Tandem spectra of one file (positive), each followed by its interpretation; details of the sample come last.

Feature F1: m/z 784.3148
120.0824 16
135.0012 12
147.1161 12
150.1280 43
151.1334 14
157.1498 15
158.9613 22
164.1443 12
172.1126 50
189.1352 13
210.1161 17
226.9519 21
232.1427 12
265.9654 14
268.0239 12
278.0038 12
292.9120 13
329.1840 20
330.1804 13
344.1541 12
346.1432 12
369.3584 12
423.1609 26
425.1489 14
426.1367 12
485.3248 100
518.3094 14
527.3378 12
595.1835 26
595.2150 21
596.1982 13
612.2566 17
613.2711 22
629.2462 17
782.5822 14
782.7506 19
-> Small ions: 164.1443 C11H18N+, 150.1280 C10H16N+. Observed at 14.5 min.

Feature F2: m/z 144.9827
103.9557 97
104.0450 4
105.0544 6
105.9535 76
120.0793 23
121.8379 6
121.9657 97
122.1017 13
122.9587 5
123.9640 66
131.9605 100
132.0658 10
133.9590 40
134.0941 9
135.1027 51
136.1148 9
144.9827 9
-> Likely inorganic or metal-containing ion. Estimated probability 0.80. Observed at 14.5 min.

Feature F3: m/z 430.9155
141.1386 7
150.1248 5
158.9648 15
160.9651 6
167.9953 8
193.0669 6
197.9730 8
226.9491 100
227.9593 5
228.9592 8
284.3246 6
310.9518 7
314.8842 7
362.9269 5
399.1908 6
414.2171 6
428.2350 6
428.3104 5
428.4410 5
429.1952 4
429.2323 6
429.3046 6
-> Likely inorganic or metal-containing ion. A better scan would help confirm this. Estimated probability 0.60. Observed at 14.4 min.

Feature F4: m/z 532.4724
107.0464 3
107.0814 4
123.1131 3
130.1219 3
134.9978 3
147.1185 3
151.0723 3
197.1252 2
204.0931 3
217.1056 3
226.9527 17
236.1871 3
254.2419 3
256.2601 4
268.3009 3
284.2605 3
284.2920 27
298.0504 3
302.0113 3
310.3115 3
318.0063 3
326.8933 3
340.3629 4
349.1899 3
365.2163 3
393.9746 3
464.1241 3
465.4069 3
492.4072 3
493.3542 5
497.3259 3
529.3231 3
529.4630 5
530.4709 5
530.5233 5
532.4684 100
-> Ion formula probably C32H63NNaO3+. This ion alone may not settle the call. Observed at 14.4 min.

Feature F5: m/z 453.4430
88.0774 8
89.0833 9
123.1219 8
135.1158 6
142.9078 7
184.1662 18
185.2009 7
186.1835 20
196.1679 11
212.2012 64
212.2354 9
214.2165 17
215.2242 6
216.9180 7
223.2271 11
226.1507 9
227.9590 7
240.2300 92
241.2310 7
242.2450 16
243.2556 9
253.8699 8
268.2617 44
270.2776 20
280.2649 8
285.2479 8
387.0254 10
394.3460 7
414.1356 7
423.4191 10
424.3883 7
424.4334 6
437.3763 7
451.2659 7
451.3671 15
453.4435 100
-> Candidate ion formulas, none certain: C28H57N2O2+ 0.28. Observed at 14.4 min.

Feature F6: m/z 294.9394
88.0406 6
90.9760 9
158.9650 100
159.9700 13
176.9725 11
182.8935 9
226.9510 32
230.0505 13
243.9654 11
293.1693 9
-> Reads as salt cluster ion (C4O4F6Na3+). Estimated probability 0.97. Observed at 14.5 min.

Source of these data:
Sample origin: Streptococcus mitis
MS platform: maXis
Material: biofilm extract
Project: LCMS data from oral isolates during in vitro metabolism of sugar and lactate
Tags: oral bacteria
Repository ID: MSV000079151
